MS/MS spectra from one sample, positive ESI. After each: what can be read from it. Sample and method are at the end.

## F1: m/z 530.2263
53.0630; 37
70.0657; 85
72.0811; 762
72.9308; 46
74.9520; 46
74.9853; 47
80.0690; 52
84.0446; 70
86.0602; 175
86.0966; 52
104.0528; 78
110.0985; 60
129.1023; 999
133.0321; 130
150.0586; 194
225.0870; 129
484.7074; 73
Small ions: 129.1023 C6H13N2O+, 86.0966 C5H12N+, 86.0602 C4H8NO+, 84.0446 C4H6NO+, 72.0811 C4H10N+, 70.0657 C4H8N+. RT = 4.8 min

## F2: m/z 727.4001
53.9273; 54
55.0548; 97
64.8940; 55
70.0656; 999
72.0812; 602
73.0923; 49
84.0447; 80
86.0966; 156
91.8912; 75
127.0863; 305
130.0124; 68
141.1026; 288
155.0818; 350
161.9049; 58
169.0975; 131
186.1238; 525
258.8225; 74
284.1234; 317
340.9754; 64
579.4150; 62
Small ions: 169.0975 C8H13N2O2+, 155.0818 C7H11N2O2+, 141.1026 C7H13N2O+, 127.0863 C6H11N2O+, 86.0966 C5H12N+, 84.0447 C4H6NO+, 72.0812 C4H10N+, 70.0656 C4H8N+, 55.0548 C4H7+. Possible markers: 86.0966 (leucine or isoleucine immonium), 70.0656 (proline immonium). RT = 5.1 min

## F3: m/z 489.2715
70.0655; 999 C4H8N+
86.0967; 162 C5H12N+
98.0601; 74 C5H8NO+
116.0708; 230 C5H10NO2+
119.0493; 44 C8H7O+
136.0759; 480 C8H10NO+
183.1496; 142 C10H19N2O+
211.1443; 78 C11H19N2O2+
233.1291; 105 C13H17N2O2+
261.1243; 33
279.1350; 31
Tentatively CC(C)CC(N)C(=O)N1CCCC1C(=O)NC(Cc1ccc(O)cc1)C(=O)N1CCCC1C(=O)O or a related isomer (C25H36N4O6, [M+H]+). Class: Polypeptides. Estimated probability 0.66. RT = 5.0 min.
Ranked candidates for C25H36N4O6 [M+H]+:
CC(C)CC(N)C(=O)N1CCCC1C(=O)NC(Cc1ccc(O)cc1)C(=O)N1CCCC1C(=O)O (0.66)
CCC(C)C(N)C(=O)N1CCCC1C(=O)NC(Cc1ccc(O)cc1)C(=O)N1CCCC1C(=O)O (in silico) (0.04)
something else (0.30)

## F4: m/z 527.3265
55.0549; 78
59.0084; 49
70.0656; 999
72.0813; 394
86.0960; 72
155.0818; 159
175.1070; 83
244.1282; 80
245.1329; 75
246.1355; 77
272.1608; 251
Small ions: 155.0818 C7H11N2O2+, 86.0960 C5H12N+, 72.0813 C4H10N+, 70.0656 C4H8N+. Possible markers: 70.0656 (proline immonium). RT = 5.0 min

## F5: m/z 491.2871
70.0655; 826 C4H8N+
136.0759; 177 C8H10NO+
229.1551; 999 C11H21N2O3+
235.1446; 60 C13H19N2O2+
Best ion formula, uncertain: C25H39N4O6+. Estimated probability 0.89. RT = 5.1 min

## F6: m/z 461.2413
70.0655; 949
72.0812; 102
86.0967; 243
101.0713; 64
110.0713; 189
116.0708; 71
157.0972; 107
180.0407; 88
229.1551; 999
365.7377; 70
Small ions: 157.0972 C7H13N2O2+, 116.0708 C5H10NO2+, 110.0713 C5H8N3+, 101.0713 C4H9N2O+, 86.0967 C5H12N+, 72.0812 C4H10N+, 70.0655 C4H8N+. Possible markers: 110.0713 (histidine immonium), 86.0967 (leucine or isoleucine immonium), 70.0655 (proline immonium). RT = 5.1 min

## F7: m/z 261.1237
68.0499; 236 C4H6N+ (loss of C10H11NO3)
70.0656; 51 C4H8N+ (loss of C10H9NO3)
86.0602; 453 C4H8NO+ (loss of C10H9NO2)
120.0809; 999 C8H10N+ (loss of C6H7NO3)
170.0965; 50 C12H12N+ (loss of C2H5NO3)
187.1230; 99 C12H15N2+ (loss of C2H2O3)
215.1182; 147 C13H15N2O+ (loss of CH2O2)
233.1286; 111 C13H17N2O2+ (loss of CO)
243.1130; 31
261.1237; 452 precursor
Likely cyclo(-L-Phe-D-6-Hyp), O=C1C(Cc2ccccc2)N=C(O)C2(O)CCCN12 or a close isomer (C14H16N2O3, [M+H]+). Class: Carboxylic acids and derivatives. Estimated probability 0.73. RT = 4.9 min.
Ranked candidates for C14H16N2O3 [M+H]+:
cyclo(Phe-4-Hyp), O=C1C(Cc2ccccc2)N=C(O)C2CC(O)CN12 (0.30)
cyclo(-L-Phe-D-6-Hyp), O=C1C(Cc2ccccc2)N=C(O)C2(O)CCCN12 (0.22)
O=C1NC(Cc2ccccc2)C(=O)N2CCC(O)C12 (0.08)
3S-hydroxylcyclo(S-Pro-S-Phe), O=C1NC(Cc2ccccc2)C(=O)N2C(O)CCC12 (0.06)
something else (0.34)

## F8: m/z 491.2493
70.0655; 999 C4H8N+
72.0811; 244 C4H10N+
120.0804; 36
201.1236; 68 C9H17N2O3+
263.1393; 503 C14H19N2O3+
Best ion formula, uncertain: C24H35N4O7+. A better scan would help confirm this. Estimated probability 0.72. RT = 4.9 min.
Ranked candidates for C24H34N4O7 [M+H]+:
CC(C)C(NC(=O)C(CCC(=O)O)NC(=O)C1CCCN1C(=O)C(N)Cc1ccccc1)C(=O)O (in silico) (0.14)
something else (0.86)

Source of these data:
Instrument: Q Exactive
Preparation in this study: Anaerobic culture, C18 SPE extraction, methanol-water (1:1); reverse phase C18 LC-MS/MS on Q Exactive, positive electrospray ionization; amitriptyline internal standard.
Sample metadata: medium: PSB; extract: C18 SPE, methanol-water (1:1); run type: medium control; method: C18 reverse phase, positive mode, Q Exactive; time: 72 h; treatment: no food extract (control)
Dataset: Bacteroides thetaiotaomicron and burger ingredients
